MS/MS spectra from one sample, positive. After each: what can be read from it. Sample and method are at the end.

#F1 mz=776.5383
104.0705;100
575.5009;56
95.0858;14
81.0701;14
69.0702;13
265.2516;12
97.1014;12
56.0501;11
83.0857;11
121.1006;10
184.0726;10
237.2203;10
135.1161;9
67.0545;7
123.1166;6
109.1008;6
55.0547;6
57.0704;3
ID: Small ions: 135.1161 C10H15+, 121.1006 C9H13+, 104.0705 C4H10NO2+, 97.1014 C7H13+, 95.0858 C7H11+, 83.0857 C6H11+, 81.0701 C6H9+, 69.0702 C5H9+. Retention time: 1358 s.

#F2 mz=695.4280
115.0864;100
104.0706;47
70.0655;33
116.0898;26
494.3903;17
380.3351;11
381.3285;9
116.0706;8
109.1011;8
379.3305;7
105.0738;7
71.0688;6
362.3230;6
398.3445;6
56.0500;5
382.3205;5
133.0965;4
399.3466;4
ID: Small ions: 116.0706 C5H10NO2+, 115.0864 C5H11N2O+, 109.1011 C8H13+, 104.0706 C4H10NO2+, 70.0655 C4H8N+. Retention time: 1361 s.

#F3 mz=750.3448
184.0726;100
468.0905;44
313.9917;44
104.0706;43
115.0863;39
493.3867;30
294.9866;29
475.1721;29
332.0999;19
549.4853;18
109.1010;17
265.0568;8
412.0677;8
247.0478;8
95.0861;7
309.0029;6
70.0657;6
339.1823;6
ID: Small ions: 115.0863 C5H11N2O+, 109.1010 C8H13+, 104.0706 C4H10NO2+. Retention time: 1364 s.

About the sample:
Sample origin: Loktanella acticola
Acquired on: Q Exactive Plus
Preparation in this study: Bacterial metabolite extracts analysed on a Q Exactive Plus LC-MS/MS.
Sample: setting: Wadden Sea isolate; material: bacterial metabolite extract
Dataset: microbeMASST submission MPI Bremen
Accession: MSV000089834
